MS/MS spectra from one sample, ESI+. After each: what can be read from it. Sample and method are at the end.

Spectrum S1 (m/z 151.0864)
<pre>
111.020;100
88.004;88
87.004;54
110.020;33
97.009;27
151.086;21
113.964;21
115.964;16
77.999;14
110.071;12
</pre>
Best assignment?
Tentative composition C8H11N2O+. Much of the strong signal is not assigned to this ion. Retention time: 9.1 min.

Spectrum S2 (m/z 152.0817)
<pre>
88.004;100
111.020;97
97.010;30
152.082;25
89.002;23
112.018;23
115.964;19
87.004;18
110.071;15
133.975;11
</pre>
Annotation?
Tentative composition C7H10N3O+. The call may need more than this one scan. Much of the strong signal is not assigned to this ion. Retention time: 8.9 min.

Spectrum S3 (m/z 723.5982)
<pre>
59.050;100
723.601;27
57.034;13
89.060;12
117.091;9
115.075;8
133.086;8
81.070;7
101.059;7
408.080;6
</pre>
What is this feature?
Formula candidates: C40H83O10+, score 0.70. Top candidate: [M+H]+ of C40H82O10. If C40H83O10+: fragment formulas: 117.091 C6H13O2+, 115.075 C6H11O2+, 101.059 C5H9O2+, 81.070 C6H9+, 59.050 C3H7O+, 57.034 C3H5O+. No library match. Retention time: 8.9 min.

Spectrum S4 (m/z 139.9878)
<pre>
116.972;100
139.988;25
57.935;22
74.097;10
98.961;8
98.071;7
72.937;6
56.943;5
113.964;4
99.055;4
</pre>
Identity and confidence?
Probably not a sample metabolite as such: nickel adduct ion, NiC4H6N2+. Estimated probability 0.60. Retention time: 8.9 min.

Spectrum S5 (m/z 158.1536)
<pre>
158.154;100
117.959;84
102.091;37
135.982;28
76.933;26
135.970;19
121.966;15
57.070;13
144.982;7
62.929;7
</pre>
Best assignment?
Ion C9H20NO+, likely [M+H]+ of C9H19NO; structure open. Retention time: 8.8 min.

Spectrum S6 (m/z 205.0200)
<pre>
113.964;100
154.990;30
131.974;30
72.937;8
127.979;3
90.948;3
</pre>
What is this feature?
Likely inorganic or metal-containing ion. Estimated probability 0.80. Retention time: 9.1 min.

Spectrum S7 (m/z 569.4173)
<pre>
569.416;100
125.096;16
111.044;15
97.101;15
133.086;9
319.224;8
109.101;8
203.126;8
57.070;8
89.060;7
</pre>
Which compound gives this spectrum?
Fragments with one fitting formula: 133.086 C6H13O3+, 111.044 C6H7O2+, 109.101 C8H13+, 97.101 C7H13+, 89.060 C4H9O2+, 57.070 C4H9+. Formula: undetermined. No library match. Retention time: 8.9 min.

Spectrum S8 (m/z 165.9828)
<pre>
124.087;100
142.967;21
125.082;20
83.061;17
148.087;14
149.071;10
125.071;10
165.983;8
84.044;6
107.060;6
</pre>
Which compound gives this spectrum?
Formula: undetermined. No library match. Retention time: 9.1 min.

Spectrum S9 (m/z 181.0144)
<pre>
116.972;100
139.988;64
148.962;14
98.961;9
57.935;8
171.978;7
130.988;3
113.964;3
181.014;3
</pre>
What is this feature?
Likely inorganic or metal-containing ion. Estimated probability 0.80. Retention time: 9.1 min.

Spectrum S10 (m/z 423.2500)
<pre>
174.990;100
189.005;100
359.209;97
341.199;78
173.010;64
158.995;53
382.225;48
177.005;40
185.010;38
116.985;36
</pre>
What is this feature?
Formula: undetermined. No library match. Retention time: 8.9 min.

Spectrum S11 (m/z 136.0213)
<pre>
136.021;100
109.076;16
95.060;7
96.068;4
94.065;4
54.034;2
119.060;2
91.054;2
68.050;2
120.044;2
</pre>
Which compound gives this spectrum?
Tentative composition C7H6NS+. The call may need more than this one scan. Retention time: 8.9 min.

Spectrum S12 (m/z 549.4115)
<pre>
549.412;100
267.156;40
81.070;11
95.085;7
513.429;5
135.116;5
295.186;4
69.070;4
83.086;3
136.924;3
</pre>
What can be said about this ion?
Tentative composition C31H58NaO6+. Estimated probability 0.59. Retention time: 8.8 min.
Peak assignments: 549.412 C31H58NaO6+ (precursor) | 267.156 C13H24NaO4+ | 135.116 C10H15+ | 95.085 C7H11+ | 83.086 C6H11+ | 81.070 C6H9+ | 69.070 C5H9+

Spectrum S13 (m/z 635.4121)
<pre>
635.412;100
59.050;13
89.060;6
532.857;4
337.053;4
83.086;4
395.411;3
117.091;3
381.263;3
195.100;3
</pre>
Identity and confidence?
Tentative composition C36H59O9+. This scan alone may not settle the call. Estimated probability 0.66. Retention time: 8.8 min.
Peak assignments: 635.412 C36H59O9+ (precursor) | 381.263 C22H37O5+ | 117.091 C6H13O2+ | 83.086 C6H11+ | 59.050 C3H7O+

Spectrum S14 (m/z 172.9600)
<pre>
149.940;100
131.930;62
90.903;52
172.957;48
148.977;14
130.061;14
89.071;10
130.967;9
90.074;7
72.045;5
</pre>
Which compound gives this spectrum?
Likely inorganic or metal-containing ion. This scan alone may not settle the call. Estimated probability 0.78. Retention time: 9.0 min.

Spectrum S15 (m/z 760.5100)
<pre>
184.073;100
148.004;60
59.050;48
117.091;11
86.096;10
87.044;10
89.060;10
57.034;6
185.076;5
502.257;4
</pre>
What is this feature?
Fragments with one fitting formula: 117.091 C6H13O2+, 89.060 C4H9O2+, 87.044 C4H7O2+, 86.096 C5H12N+, 59.050 C3H7O+, 57.034 C3H5O+. Formula: undetermined. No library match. Retention time: 9.0 min.

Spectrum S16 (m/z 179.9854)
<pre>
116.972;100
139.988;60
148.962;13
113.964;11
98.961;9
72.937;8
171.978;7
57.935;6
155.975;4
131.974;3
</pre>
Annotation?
Probably not a sample metabolite as such: iron adduct ion, FeC5H6N3O+. Estimated probability 0.97. Retention time: 9.1 min.

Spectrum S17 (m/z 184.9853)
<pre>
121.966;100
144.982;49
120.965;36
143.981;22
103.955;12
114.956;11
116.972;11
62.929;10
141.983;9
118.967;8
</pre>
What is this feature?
Likely inorganic or metal-containing ion. Estimated probability 0.80. Retention time: 9.0 min.

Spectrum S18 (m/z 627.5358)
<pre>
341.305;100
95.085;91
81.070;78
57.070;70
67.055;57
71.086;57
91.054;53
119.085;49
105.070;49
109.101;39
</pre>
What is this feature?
Tentative composition C41H71O4+. Estimated probability 0.51. Retention time: 9.0 min.
Peak assignments: 341.305 C21H41O3+ | 119.085 C9H11+ | 109.101 C8H13+ | 105.070 C8H9+ | 95.085 C7H11+ | 91.054 C7H7+ | 81.070 C6H9+ | 71.086 C5H11+ | 67.055 C5H7+ | 57.070 C4H9+

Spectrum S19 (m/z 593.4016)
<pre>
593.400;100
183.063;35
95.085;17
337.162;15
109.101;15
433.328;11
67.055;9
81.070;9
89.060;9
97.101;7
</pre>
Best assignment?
Ion C32H58NaO8+, likely [M+Na]+ of C32H58O8; structure open. Estimated probability 0.87. Retention time: 8.8 min.
Peak assignments: 593.400 C32H58NaO8+ (precursor) | 433.328 C25H46NaO4+ | 337.162 C16H26NaO6+ | 183.063 C7H12NaO4+ | 109.101 C8H13+ | 97.101 C7H13+ | 95.085 C7H11+ | 81.070 C6H9+ | 67.055 C5H7+

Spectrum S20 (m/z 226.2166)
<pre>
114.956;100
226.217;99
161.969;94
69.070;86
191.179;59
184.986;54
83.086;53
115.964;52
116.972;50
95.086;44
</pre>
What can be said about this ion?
The ion is C14H28NO+. Estimated probability 0.95. Retention time: 9.0 min.
Peak assignments: 226.217 C14H28NO+ (precursor) | 191.179 C14H23+ loss of H2O + NH3 | 95.086 C7H11+ | 83.086 C6H11+ | 69.070 C5H9+

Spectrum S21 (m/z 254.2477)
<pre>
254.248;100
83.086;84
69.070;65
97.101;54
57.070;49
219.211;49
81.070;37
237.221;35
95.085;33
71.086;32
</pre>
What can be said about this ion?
Ion C16H32NO+, likely [M+H]+ of C16H31NO; structure open. Likely class: Fatty Acyls. Estimated probability 0.75. Retention time: 9.0 min.
Peak assignments: 254.248 C16H32NO+ (precursor) | 237.221 C16H29O+ loss of NH3 | 219.211 C16H27+ loss of H2O + NH3 | 97.101 C7H13+ | 95.085 C7H11+ | 83.086 C6H11+ | 81.070 C6H9+ | 71.086 C5H11+ | 69.070 C5H9+ | 57.070 C4H9+

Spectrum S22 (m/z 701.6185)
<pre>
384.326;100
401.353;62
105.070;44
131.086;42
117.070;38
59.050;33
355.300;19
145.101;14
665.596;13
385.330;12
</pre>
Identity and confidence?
Tentative composition C44H81N2O4+. Estimated probability 0.64. Retention time: 8.9 min.
Candidates for C44H80N2O4 [M+H]+, with the chance of each: CCCCCCC(O)CCCCCCCCCCC(=O)NCc1cccc(CNC(=O)CCCCCCCCCCC(O)CCCCCC)c1 0.32 | CCCCCCC(O)CCCCCCCCCCC(=O)NCc1ccc(CNC(=O)CCCCCCCCCCC(O)CCCCCC)cc1 0.08 | CCC(O)CCCCCCCCCCCCCCC(=O)NCc1cccc(CNC(=O)CCCCCCCCCCCCCCC(O)CC)c1 0.03 | CCCC(O)CCCCCCCCCCCCCC(=O)NCc1cccc(CNC(=O)CCCCCCCCCCCCCC(O)CCC)c1 0.03 | none of these 0.54
Peak assignments: 665.596 C44H77N2O2+ loss of 2 H2O | 401.353 C26H45N2O+ | 384.326 C26H42NO+ | 355.300 C25H39O+ | 145.101 C11H13+ | 131.086 C10H11+ | 117.070 C9H9+ | 105.070 C8H9+ | 59.050 C3H7O+

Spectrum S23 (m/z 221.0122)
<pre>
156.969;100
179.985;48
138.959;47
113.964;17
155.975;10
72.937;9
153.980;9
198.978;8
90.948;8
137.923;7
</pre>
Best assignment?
Likely inorganic or metal-containing ion. Estimated probability 0.80. Retention time: 8.9 min.

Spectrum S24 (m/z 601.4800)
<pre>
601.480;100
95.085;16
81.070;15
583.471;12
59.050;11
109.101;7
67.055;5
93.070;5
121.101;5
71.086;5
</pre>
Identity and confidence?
Ion C36H66NaO5+, likely [M+Na]+ of C36H66O5; structure open. Estimated probability 0.81. Retention time: 9.0 min.
Candidates for C36H66O5 [M+Na]+, with the chance of each: CCCCCC=CCCC(CCCCCCCC(=O)O)OC(CCC=CCCCCC)CCCCCCCC(=O)O 0.08 | CCCCCCCCCCCCCC(O)C1CCC(C(O)CCCCCCCCCCCCC2=CC(C)OC2=O)O1 (in silico) 0.05 | none of these 0.87
Peak assignments: 601.480 C36H66NaO5+ (precursor) | 583.471 C36H64NaO4+ loss of H2O | 121.101 C9H13+ | 109.101 C8H13+ | 95.085 C7H11+ | 93.070 C7H9+ | 81.070 C6H9+ | 71.086 C5H11+ | 67.055 C5H7+ | 59.050 C3H7O+

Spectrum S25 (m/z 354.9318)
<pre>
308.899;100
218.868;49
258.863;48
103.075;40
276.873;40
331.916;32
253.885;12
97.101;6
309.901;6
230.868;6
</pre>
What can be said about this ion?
Likely inorganic or metal-containing ion. Estimated probability 0.80. Retention time: 8.8 min.

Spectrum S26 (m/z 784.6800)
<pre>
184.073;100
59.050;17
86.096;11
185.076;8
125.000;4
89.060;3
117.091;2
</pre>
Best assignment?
Fragments with one fitting formula: 86.096 C5H12N+, 59.050 C3H7O+. Formula: undetermined. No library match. Retention time: 9.1 min.

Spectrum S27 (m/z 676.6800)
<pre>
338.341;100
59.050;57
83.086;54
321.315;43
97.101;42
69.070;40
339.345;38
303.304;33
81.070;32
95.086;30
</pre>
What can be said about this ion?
Tentative composition C44H87N2O2+. The selected precursor is its M+1 isotope peak. Estimated probability 0.83. Retention time: 9.0 min.

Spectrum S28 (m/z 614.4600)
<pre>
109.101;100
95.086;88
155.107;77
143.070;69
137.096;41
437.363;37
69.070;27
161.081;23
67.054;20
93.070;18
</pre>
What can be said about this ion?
Ion C34H64NO8+, likely [M+NH4]+ of C34H60O8; structure open. Estimated probability 0.77. Retention time: 8.9 min.
Peak assignments: 437.363 C27H49O4+ | 161.081 C7H13O4+ | 155.107 C9H15O2+ | 143.070 C7H11O3+ | 137.096 C9H13O+ | 109.101 C8H13+ | 95.086 C7H11+ | 93.070 C7H9+ | 69.070 C5H9+ | 67.054 C5H7+

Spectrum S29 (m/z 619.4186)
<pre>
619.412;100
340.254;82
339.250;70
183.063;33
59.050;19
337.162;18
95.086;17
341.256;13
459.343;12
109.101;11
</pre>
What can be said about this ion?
Fragments with one fitting formula: 109.101 C8H13+, 95.086 C7H11+, 59.050 C3H7O+. Formula: undetermined. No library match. Retention time: 8.9 min.

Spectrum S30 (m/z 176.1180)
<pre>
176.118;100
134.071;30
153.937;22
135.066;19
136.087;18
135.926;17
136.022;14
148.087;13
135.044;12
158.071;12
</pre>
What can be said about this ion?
Tentative composition C10H14N3+. Retention time: 8.9 min.

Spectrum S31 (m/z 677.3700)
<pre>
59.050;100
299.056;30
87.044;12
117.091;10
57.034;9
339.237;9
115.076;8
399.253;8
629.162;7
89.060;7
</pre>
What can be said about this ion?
Fragments with one fitting formula: 117.091 C6H13O2+, 115.076 C6H11O2+, 89.060 C4H9O2+, 87.044 C4H7O2+, 59.050 C3H7O+, 57.034 C3H5O+. Formula candidates: C35H60NaO7P2+, score 0.14. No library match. Retention time: 8.9 min.

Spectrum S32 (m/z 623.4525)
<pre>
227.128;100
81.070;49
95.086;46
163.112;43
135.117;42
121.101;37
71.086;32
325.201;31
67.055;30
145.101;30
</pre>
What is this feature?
Tentative composition C36H63O8+. Estimated probability 0.65. Retention time: 8.9 min.
Peak assignments: 325.201 C18H29O5+ | 227.128 C12H19O4+ | 163.112 C11H15O+ | 145.101 C11H13+ | 135.117 C10H15+ | 121.101 C9H13+ | 95.086 C7H11+ | 81.070 C6H9+ | 71.086 C5H11+ | 67.055 C5H7+

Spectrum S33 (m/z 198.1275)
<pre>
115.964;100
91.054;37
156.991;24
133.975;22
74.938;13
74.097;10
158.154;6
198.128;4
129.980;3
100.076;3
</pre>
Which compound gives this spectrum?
The ion is C14H16N+. Much of the strong signal is not assigned to this ion. Retention time: 9.0 min.

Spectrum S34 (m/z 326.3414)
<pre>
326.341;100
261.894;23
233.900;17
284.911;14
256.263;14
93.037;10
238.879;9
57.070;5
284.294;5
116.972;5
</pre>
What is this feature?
Tentative composition C21H44NO+. Retention time: 8.8 min.

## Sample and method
Species: Mus musculus
Mass spectrometer: Q Exactive
Strain: C57BL/6N
Material: serum
Method: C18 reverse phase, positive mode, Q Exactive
Treatment: sleep deprivation
Extract: methanol-water (4:1)
Title: ONR Primary - plasma
Keywords: sleep, GNPS, plasma, metabolomics
MassIVE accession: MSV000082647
